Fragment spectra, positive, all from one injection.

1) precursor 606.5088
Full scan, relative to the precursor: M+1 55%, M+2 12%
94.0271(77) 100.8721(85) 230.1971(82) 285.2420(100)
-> C37H68NO5+; most likely C37H64O5 as [M+NH4]+. No structure assigned. Elutes at 12.8 min. Collision energy 30.

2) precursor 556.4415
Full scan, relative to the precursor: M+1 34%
89.0597(100)[C4H9O2+] 133.0859(90)[C6H13O3+] 329.9466(42) 353.7076(46) 398.9048(37) 510.4093(49)
-> C28H62NO9+; most likely C28H58O9 as [M+NH4]+. No structure assigned. Likely class: Organooxygen compounds. Elutes at 12.8 min. Collision energy 30.
Structure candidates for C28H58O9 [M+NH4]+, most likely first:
  Octaethylene glycol monododecyl ether, CCCCCCCCCCCCOCCOCCOCCOCCOCCOCCOCCOCCO (49%)
  CCCCCCOCCOCCOCCOCCOCCOCCOCCOCCOCCCCCC (10%)
  CCCCCCCOCCOCCOCCOCCOCCOCCOCCOCCOCCCCC (8%)
  none of these (33%)

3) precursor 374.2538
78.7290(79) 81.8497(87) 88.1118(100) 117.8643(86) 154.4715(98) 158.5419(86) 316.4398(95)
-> Best ion formula, uncertain: C19H36NO6+. A better scan would help confirm this. Much of the strong signal is not assigned to this ion. The spectrum may be mixed. Elutes at 12.8 min. Collision energy 30.

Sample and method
Organism or sample type: Caenorhabditis elegans
Mass spectrometer: Thermo Orbitrap ID-X Tribrid
Method: positive mode lipidomics, C18
Medium: NGM plates with OP50, 51 mM NaCl
Time: day 1 adult
Genotype: wild type
Material: whole worms (day 1 adults)
Run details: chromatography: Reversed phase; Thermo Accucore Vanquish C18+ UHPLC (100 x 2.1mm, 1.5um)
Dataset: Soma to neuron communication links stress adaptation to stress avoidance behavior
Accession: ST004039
